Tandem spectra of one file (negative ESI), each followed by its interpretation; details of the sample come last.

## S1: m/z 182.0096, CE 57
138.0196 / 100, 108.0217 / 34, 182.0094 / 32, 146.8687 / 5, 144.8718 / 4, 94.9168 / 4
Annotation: [M-H]- of C7H5NO5; a weak lead is 5-Nitrosalicylic acid, O=C(O)c1cc([N+](=O)[O-])ccc1O or something close to it. Elutes at 70 s.
Possible structures for C7H5NO5 [M-H]- (probability): 0.26 5-Nitrosalicylic acid, O=C(O)c1cc([N+](=O)[O-])ccc1O | 0.04 2-hydroxy-4-nitrobenzoic acid, O=C(O)c1ccc([N+](=O)[O-])cc1O | 0.03 4-hydroxy-3-nitrobenzoic acid, O=C(O)c1ccc(O)c([N+](=O)[O-])c1 | 0.67 not listed
Peak formulas, by exact mass: 108.0217 = C6H4O2-• | 138.0196 = C6H4NO3- (loss of CO2) | 182.0094 = C7H4NO5- precursor

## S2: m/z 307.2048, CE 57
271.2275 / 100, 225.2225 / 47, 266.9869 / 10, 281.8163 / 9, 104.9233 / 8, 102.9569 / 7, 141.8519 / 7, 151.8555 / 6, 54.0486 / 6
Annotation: Ion formula probably C16H32ClO3-. Another ion of the same compound would help confirm this. Elutes at 70 s.
Peak formulas, by exact mass: 225.2225 = C15H29O- (loss of CH3ClO2) | 271.2275 = C16H31O3- (loss of HCl)

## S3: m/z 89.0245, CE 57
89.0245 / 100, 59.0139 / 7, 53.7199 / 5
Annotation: C3H5O3-; most likely C3H6O3 as [M-H]-. No structure assigned. This scan alone may not settle the call. Elutes at 68 s.
Possible structures for C3H6O3 [M-H]- (probability): 0.29 3-hydroxypropionic acid, O=C(O)CCO | 0.10 3-(hydroxymethyl)oxiran-2-ol, OCC1OC1O | 0.09 Methoxyacetic acid, COCC(=O)O | 0.52 not listed
Peak formulas, by exact mass: 59.0139 = C2H3O2- (loss of CH2O) | 89.0245 = C3H5O3- precursor

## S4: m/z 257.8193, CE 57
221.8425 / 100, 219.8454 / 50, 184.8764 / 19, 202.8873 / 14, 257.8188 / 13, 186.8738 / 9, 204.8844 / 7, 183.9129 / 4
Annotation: Reads as inorganic or metal-containing ion. Elutes at 68 s.

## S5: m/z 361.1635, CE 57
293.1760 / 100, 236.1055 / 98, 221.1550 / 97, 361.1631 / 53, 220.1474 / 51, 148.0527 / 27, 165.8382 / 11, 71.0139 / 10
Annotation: [M-H+HCOONa]- of C17H26O4; best candidate, uncertain: CC(C)(C)C1=CC(O)(CCC(=O)O)C=C(C(C)(C)C)C1=O. Another ion of the same compound would help confirm this. Elutes at 66 s.
Peak formulas, by exact mass: 71.0139 = C3H3O2- | 148.0527 = C9H8O2-• | 220.1474 = C14H20O2-• | 221.1550 = C14H21O2- (loss of C4H5NaO4) | 236.1055 = C13H16O4-• | 293.1760 = C17H25O4- (loss of CHNaO2) | 361.1631 = C18H26NaO6- precursor

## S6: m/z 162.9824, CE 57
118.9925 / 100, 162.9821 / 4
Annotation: [M-H]- of C3HF5O2, probably PFPrA, O=C(O)C(F)(F)C(F)(F)F. The spectrum may be mixed. Elutes at 67 s.
Possible structures for C3HF5O2 [M-H]- (probability): 0.84 PFPrA, O=C(O)C(F)(F)C(F)(F)F | 0.16 not listed
Peak formulas, by exact mass: 118.9925 = C2F5- (loss of CO2) | 162.9821 = C3F5O2- precursor

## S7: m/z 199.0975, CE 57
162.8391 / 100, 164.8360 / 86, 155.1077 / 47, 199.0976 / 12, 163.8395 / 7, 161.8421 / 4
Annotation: C10H15O4-; most likely C10H16O4 as [M-H]-. No structure assigned. Much of the strong signal is not assigned to this ion. Elutes at 71 s.

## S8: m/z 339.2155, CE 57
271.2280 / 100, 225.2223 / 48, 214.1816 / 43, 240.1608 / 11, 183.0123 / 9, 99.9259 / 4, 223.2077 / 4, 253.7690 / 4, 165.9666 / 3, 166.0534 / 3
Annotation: [M-H+HCOONa]- of C16H32O3; a weak lead is hydroxyhexadecanoate, CCCCCCCCCCCCCCC(O)C(=O)O or something close to it. Another ion of the same compound would help confirm this. Elutes at 70 s.
Peak formulas, by exact mass: 225.2223 = C15H29O- (loss of C2H3NaO4) | 271.2280 = C16H31O3- (loss of CHNaO2)

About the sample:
Source: Homo sapiens
Instrument: Thermo Q Exactive HF hybrid Orbitrap
Time: 4 days
Strain: A549
Treatment: mock infection (DMEM only)
Material: A549 cells
Run details: genotype: Human
Project: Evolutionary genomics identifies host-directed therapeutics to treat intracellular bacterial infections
